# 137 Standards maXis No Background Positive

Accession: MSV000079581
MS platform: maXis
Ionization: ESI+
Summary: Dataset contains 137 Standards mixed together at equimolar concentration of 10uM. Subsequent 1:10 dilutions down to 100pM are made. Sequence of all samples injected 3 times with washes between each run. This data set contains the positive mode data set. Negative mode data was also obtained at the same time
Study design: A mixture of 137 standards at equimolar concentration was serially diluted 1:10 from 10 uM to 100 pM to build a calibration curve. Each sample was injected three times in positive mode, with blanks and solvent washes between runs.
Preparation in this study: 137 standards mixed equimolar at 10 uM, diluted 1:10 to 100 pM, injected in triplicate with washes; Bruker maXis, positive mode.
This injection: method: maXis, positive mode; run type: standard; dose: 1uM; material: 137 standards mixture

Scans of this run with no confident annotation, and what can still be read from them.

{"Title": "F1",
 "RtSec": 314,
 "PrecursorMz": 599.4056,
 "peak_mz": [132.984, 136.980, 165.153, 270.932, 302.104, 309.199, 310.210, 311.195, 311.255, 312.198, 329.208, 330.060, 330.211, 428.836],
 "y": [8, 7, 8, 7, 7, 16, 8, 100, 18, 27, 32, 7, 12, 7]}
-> The ion is C38H56NaO4+. Another ion of the same compound would help confirm this.

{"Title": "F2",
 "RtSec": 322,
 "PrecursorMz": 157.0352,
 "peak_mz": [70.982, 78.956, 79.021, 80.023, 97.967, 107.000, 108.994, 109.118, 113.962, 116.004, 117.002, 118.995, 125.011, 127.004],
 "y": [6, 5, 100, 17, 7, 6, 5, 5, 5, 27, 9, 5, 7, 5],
 "label": ["", "", "C2H7OS+ loss of C2H6OS", "", "", "", "", "", "", "", "", "", "", ""]}
-> Tentative composition C4H13O2S2+. This spectrum alone may not be enough to confirm it. Confidence 0.83.

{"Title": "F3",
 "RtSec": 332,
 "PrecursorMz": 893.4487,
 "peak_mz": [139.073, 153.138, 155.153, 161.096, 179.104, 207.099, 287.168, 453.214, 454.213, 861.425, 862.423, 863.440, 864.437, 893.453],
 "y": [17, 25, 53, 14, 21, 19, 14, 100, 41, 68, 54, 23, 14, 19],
 "label": ["C6H9N3O+•", "C9H17N2+", "C9H19N2+", "C11H13O+", "C9H13N3O+•", "C10H13N3O2+•", "C21H21N+•", "", "", "C46H61N4O12+ loss of CH4O", "", "C46H63N4O12+ loss of CH2O", "", "C47H65N4O13+ (precursor)"]}
-> Tentatively COC1C=COC2(C)Oc3c(C)c(O)c4c(O)c(c(C=NN5CCN(C6CCCC6)CC5)c(O)c4c3C2=O)NC(=O)C(CO)=CC=CC(C)C(O)C(C)C(O)C(C)C(OC(C)=O)C1C or a related isomer (C47H64N4O13, [M+H]+). Likely class: Naphthofurans. Confidence 0.51.
Chance of each structure for C47H64N4O13 [M+H]+: 0.05 COC1C=COC2(C)Oc3c(C)c(O)c4c(O)c(c(C=NN5CCN(C6CCCC6)CC5)c(O)c4c3C2=O)NC(=O)C(CO)=CC=CC(C)C(O)C(C)C(O)C(C)C(OC(C)=O)C1C; 0.05 COC1C=COC2(C)Oc3c(C)c(O)c4c(O)c(c(C=NN5CCN(C6CCCC6)CC5)c(O)c4c3C2=O)NC(=O)C(C)=CC=CC(CO)C(O)C(C)C(O)C(C)C(OC(C)=O)C1C; 0.03 COC1C=COC2(C)Oc3c(C)c(O)c4c(O)c(c(C=NN5CCN(C6CCCC6)CC5)c(O)c4c3C2=O)NC(=O)C(C)=CC2OC2C(C)C(O)C(C)C(O)C(C)C(OC(C)=O)C1C; 0.87 other

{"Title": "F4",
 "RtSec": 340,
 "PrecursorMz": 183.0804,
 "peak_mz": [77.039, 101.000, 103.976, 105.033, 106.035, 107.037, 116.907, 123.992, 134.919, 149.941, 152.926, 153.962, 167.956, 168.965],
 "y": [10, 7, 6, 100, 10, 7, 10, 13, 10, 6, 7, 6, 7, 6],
 "label": ["C6H5+", "", "", "C7H5O+ loss of C6H6", "", "", "", "", "", "", "", "", "", ""]}
-> [M+H]+ of C13H10O; best candidate, uncertain: Benzophenone, O=C(c1ccccc1)c1ccccc1. Likely class: Benzene and substituted derivatives. Confidence 0.58.
Chance of each structure for C13H10O [M+H]+: 0.58 Benzophenone, O=C(c1ccccc1)c1ccccc1; 0.42 other

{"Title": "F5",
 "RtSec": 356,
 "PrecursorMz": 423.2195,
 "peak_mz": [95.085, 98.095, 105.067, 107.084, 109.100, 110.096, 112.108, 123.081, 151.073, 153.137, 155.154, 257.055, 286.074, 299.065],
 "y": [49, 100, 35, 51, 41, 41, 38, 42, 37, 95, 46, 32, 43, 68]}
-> Fragments with one fitting formula: 155.154 C9H19N2+, 123.081 C8H11O+, 110.096 C7H12N+, 109.100 C8H13+, 98.095 C6H12N+. Formula: undetermined. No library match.

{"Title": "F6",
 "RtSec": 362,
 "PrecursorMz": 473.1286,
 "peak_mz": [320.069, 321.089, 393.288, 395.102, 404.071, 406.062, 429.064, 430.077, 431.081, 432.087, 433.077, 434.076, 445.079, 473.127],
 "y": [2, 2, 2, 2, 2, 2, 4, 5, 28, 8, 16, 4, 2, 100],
 "label": ["C16H16Cl2N3+", "C18H14ClN4+", "", "", "C23H16Cl2N3+ loss of C4H7N", "", "C24H15Cl2N4+ loss of C3H8", "C24H16Cl2N4+•", "C24H17Cl2N4+ loss of C3H6", "", "", "", "", "C27H23Cl2N4+ (precursor)"]}
-> [M+H]+ of C27H22Cl2N4; best candidate, uncertain: Clofazimine, CC(C)N=c1cc2n(-c3ccc(Cl)cc3)c3ccccc3nc-2cc1Nc1ccc(Cl)cc1. Likely class: Diazanaphthalenes. Confidence 0.56.
Chance of each structure for C27H22Cl2N4 [M+H]+: 0.56 Clofazimine, CC(C)N=c1cc2n(-c3ccc(Cl)cc3)c3ccccc3nc-2cc1Nc1ccc(Cl)cc1; 0.33 N,5-bis(4-chlorophenyl)-3-propyliminophenazin-2-amine, CCCN=c1cc2n(-c3ccc(Cl)cc3)c3ccccc3nc-2cc1Nc1ccc(Cl)cc1; 0.11 other

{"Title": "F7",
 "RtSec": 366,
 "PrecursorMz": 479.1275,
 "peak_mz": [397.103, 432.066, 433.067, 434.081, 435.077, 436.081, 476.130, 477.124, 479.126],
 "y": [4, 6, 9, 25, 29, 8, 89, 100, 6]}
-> Reads as metal adduct ion. Confidence 0.57.

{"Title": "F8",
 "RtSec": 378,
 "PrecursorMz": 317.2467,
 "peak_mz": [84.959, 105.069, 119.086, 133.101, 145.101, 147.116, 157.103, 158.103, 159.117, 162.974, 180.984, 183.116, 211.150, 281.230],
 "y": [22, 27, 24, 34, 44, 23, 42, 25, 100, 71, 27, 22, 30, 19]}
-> The ion is C21H33O2+. This scan alone may not settle the call.

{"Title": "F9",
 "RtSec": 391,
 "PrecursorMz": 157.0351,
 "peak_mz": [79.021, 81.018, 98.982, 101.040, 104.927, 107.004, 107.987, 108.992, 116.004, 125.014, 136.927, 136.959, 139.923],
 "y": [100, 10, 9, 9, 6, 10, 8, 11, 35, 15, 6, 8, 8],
 "label": ["C2H7OS+ loss of C2H6OS", "", "", "", "", "", "", "", "", "", "", "", ""]}
-> The ion is C4H13O2S2+. This scan alone may not settle the call. Confidence 0.94.

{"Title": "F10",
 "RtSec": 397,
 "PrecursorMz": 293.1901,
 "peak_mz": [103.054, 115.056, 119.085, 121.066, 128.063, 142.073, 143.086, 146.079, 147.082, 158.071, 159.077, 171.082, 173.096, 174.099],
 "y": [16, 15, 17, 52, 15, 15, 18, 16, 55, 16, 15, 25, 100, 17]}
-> The ion is C21H25O+. This scan alone may not settle the call.

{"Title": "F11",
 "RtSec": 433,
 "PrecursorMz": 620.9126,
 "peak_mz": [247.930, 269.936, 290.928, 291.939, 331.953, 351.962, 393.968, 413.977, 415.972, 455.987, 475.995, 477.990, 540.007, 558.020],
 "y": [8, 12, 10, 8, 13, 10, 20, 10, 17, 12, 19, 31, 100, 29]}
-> Reads as inorganic or metal-containing ion. Confidence 0.80.

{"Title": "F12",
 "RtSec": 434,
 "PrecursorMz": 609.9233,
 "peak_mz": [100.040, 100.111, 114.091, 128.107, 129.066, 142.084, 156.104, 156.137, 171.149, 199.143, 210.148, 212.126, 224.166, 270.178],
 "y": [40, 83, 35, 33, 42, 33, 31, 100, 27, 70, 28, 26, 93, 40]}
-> Fragments with one fitting formula: 128.107 C7H14NO+. Formula: undetermined. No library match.

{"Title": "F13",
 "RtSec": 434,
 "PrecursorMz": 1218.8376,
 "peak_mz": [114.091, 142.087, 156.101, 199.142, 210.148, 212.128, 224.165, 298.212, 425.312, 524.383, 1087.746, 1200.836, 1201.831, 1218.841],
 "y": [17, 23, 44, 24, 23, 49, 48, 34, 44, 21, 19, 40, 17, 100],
 "label": ["C6H12NO+", "C7H12NO2+", "C8H14NO2+", "", "C12H20NO2+", "C11H18NO3+", "C13H22NO2+", "C15H28N3O3+", "", "", "", "C62H110N11O12+ loss of H2O", "", "C62H112N11O13+ (precursor)"]}
-> C62H112N11O13+; most likely C62H111N11O13 as [M+H]+. No structure assigned. Likely class: Peptidomimetics. Confidence 0.94.
Chance of each structure for C62H111N11O13 [M+H]+: 0.30 Cyclosporin C, CC=CCC(C)C(O)C1C(=O)NC(C(C)O)C(=O)N(C)CC(=O)N(C)C(CC(C)C)C(=O)NC(C(C)C)C(=O)N(C)C(CC(C)C)C(=O)NC(C)C(=O)NC(C)C(=O)N(C)C(CC(C)C)C(=O)N(C)C(CC(C)C)C(=O)N(C)C(C(C)C)C(=O)N1C; 0.22 [8'-Hydroxy-MeBmt]1-CsA, CCC1NC(=O)C(C(O)C(C)CC=CCO)N(C)C(=O)C(C(C)C)N(C)C(=O)C(CC(C)C)N(C)C(=O)C(CC(C)C)N(C)C(=O)C(C)NC(=O)C(C)NC(=O)C(CC(C)C)N(C)C(=O)C(C(C)C)NC(=O)C(CC(C)C)N(C)C(=O)CN(C)C1=O; 0.08 CC=CCC(C)C(O)C1C(=O)NC(CCO)C(=O)N(C)CC(=O)N(C)C(CC(C)C)C(=O)NC(C(C)C)C(=O)N(C)C(CC(C)C)C(=O)NC(C)C(=O)NC(C)C(=O)N(C)C(CC(C)C)C(=O)N(C)C(CC(C)C)C(=O)N(C)C(C(C)C)C(=O)N1C; 0.07 CCC1NC(=O)C(C2OC(C)(O)CCC2C)N(C)C(=O)C(C(C)C)N(C)C(=O)C(CC(C)C)N(C)C(=O)C(CC(C)C)N(C)C(=O)C(C)NC(=O)C(C)NC(=O)C(CC(C)C)N(C)C(=O)C(C(C)C)NC(=O)C(CC(C)C)N(C)C(=O)CN(C)C1=O; 0.04 CC=CCC(C)C(O)C1C(=O)NC(CC)C(=O)N(C)CC(=O)N(C)C(CC(C)(C)O)C(=O)NC(C(C)C)C(=O)N(C)C(CC(C)C)C(=O)NC(C)C(=O)NC(C)C(=O)N(C)C(CC(C)C)C(=O)N(C)C(CC(C)C)C(=O)N(C)C(C(C)C)C(=O)N1C; 0.29 other

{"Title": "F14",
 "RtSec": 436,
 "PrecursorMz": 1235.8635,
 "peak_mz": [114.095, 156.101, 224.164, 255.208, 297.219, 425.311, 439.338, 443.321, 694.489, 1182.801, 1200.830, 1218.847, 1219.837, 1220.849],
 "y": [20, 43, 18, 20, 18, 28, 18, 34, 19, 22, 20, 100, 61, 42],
 "label": ["", "", "C13H22NO2+", "C14H27N2O2+", "C16H29N2O3+", "", "", "", "", "", "C62H110N11O12+ loss of H2O + NH3", "C62H112N11O13+ loss of NH3", "C61H111N12O13+ loss of CH4", "C61H112N12O13+•"]}
-> [M+NH4]+ of C62H111N11O13; probably Cyclosporin C, CC=CCC(C)C(O)C1C(=O)NC(C(C)O)C(=O)N(C)CC(=O)N(C)C(CC(C)C)C(=O)NC(C(C)C)C(=O)N(C)C(CC(C)C)C(=O)NC(C)C(=O)NC(C)C(=O)N(C)C(CC(C)C)C(=O)N(C)C(CC(C)C)C(=O)N(C)C(C(C)C)C(=O)N1C or a near isomer. Likely class: Peptidomimetics. Confidence 0.89.
Chance of each structure for C62H111N11O13 [M+NH4]+: 0.38 Cyclosporin C, CC=CCC(C)C(O)C1C(=O)NC(C(C)O)C(=O)N(C)CC(=O)N(C)C(CC(C)C)C(=O)NC(C(C)C)C(=O)N(C)C(CC(C)C)C(=O)NC(C)C(=O)NC(C)C(=O)N(C)C(CC(C)C)C(=O)N(C)C(CC(C)C)C(=O)N(C)C(C(C)C)C(=O)N1C; 0.07 CCC1CC(C)C(C2C(=O)NC(CC)C(=O)N(C)CC(=O)N(C)C(CC(C)(C)O)C(=O)NC(C(C)C)C(=O)N(C)C(CC(C)C)C(=O)NC(C)C(=O)NC(C)C(=O)N(C)C(CC(C)C)C(=O)N(C)C(CC(C)C)C(=O)N(C)C(C(C)C)C(=O)N2C)O1; 0.04 CC=CCC(C)C(O)C1C(=O)NC(CC)C(=O)N(C)CC(=O)N(C)C(CC(C)C)C(=O)NC(C(C)C)C(=O)N(C)C(CC(C)C)C(=O)NC(CO)C(=O)NC(C)C(=O)N(C)C(CC(C)C)C(=O)N(C)C(CC(C)C)C(=O)N(C)C(C(C)C)C(=O)N1C; 0.04 CC=CCC(C)C(O)C1C(=O)NC(CC)C(=O)N(C)C(CO)C(=O)N(C)C(C(C)C)C(=O)NC(C(C)C)C(=O)N(C)C(CC(C)C)C(=O)NC(C)C(=O)NC(C)C(=O)N(C)C(CC(C)C)C(=O)N(C)C(CC(C)C)C(=O)N(C)C(C(C)C)C(=O)N1C; 0.04 CCCCC(C)C(=O)C1C(=O)NC(CC)C(=O)N(C)CC(=O)N(C)C(CC(C)(C)O)C(=O)NC(C(C)C)C(=O)N(C)C(CC(C)C)C(=O)NC(C)C(=O)NC(C)C(=O)N(C)C(CC(C)C)C(=O)N(C)C(CC(C)C)C(=O)N(C)C(C(C)C)C(=O)N1C; 0.43 other

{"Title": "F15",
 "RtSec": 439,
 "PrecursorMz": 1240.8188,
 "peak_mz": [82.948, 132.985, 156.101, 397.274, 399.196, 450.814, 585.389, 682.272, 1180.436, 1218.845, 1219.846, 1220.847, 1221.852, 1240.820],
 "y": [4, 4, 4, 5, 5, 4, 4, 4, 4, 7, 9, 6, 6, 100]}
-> Tentative composition C62H111N11NaO13+.

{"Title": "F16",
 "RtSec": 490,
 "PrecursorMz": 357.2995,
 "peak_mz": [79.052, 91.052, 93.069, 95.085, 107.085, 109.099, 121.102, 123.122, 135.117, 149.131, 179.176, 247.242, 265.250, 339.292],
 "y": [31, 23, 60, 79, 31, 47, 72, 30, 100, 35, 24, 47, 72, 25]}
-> The ion is C21H41O4+. This scan alone may not settle the call.

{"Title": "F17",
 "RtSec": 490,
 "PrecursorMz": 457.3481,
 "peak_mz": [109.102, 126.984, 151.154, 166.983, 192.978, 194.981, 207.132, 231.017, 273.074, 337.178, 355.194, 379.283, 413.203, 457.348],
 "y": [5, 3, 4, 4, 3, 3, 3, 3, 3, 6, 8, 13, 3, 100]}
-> Fragments with one fitting formula: 109.102 C8H13+. Formula: undetermined. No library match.

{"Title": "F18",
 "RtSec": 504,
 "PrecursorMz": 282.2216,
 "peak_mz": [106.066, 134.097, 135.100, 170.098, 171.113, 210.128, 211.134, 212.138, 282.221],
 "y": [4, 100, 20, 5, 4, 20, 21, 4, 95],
 "label": ["", "C9H12N+", "", "", "", "C15H16N+ loss of C5H12", "C15H17N+•", "", "C20H28N+ (precursor)"]}
-> Tentatively DBDPA, CC(C)(C)c1ccc(Nc2ccc(C(C)(C)C)cc2)cc1 or a related isomer (C20H27N, [M+H]+). This scan alone may not settle the call. Confidence 0.54.
Chance of each structure for C20H27N [M+H]+: 0.35 DBDPA, CC(C)(C)c1ccc(Nc2ccc(C(C)(C)C)cc2)cc1; 0.16 N-phenyl-4-(2,4,4-trimethylpentan-2-yl)aniline, CC(C)(C)CC(C)(C)c1ccc(Nc2ccccc2)cc1; 0.49 other

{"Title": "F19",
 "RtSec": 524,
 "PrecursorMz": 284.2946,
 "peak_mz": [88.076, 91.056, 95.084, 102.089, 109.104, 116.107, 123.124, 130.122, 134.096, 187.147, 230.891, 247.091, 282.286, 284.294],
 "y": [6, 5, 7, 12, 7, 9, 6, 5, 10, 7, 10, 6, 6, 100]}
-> Tentative composition C18H38NO+.

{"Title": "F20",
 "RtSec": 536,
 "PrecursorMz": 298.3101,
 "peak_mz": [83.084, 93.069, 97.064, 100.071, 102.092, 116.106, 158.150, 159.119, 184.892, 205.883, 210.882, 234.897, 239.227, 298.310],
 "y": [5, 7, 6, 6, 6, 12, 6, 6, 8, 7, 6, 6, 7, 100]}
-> Tentative composition C19H40NO+.

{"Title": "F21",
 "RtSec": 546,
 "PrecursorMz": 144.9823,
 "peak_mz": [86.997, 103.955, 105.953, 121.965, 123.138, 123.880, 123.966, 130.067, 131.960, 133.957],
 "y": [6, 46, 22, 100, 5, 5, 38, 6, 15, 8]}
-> Reads as inorganic or metal-containing ion. Confidence 0.80.

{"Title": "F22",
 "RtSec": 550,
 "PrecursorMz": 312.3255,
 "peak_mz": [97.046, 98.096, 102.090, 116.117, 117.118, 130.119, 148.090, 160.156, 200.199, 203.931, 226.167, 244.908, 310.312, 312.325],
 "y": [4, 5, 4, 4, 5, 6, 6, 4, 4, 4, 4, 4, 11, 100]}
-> Tentative composition C20H42NO+.

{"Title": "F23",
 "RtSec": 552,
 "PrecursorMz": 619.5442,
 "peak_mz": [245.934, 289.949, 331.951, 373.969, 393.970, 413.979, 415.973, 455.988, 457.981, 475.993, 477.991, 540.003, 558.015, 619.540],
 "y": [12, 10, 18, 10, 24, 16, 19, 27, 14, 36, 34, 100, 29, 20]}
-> Reads as inorganic or metal-containing ion. Confidence 0.80.

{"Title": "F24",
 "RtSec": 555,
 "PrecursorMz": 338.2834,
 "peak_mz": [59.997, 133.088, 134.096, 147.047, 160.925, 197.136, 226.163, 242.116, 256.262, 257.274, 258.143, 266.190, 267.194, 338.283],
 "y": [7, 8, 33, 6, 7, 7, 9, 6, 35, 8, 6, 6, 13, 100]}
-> Fragments with one fitting formula: 134.096 C9H12N+. Formula: undetermined. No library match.

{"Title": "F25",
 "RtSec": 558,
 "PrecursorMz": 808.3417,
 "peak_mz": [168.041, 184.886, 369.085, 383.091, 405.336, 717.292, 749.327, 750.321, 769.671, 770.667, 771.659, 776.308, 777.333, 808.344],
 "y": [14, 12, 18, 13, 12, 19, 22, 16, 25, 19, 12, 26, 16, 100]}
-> Tentative composition C43H51N3NaO11+.

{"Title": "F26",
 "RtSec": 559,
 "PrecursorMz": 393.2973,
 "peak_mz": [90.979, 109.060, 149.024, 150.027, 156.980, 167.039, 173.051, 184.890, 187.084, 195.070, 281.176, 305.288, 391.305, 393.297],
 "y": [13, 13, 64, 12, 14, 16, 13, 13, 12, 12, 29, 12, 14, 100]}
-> Tentative composition C22H42NaO4+. This spectrum alone may not be enough to confirm it. Much of the strong signal is not assigned to this ion.

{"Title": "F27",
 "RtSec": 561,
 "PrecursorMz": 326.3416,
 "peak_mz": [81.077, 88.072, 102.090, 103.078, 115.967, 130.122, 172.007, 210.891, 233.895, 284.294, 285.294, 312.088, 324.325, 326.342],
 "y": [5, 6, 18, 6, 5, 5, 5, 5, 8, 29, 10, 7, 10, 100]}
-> The ion is C21H44NO+.

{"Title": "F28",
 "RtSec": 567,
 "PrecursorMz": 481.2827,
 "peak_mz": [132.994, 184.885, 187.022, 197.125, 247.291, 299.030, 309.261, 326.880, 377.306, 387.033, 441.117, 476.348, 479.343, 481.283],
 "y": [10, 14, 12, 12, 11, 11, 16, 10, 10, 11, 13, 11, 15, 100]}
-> Tentative composition C28H43NaO3P+. Another ion of the same compound would help confirm this.

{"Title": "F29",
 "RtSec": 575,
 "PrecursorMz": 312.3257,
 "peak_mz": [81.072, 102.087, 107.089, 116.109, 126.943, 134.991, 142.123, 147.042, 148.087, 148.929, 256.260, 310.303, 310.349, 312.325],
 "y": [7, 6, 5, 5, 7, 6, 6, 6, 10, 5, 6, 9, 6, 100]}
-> Tentative composition C20H42NO+.
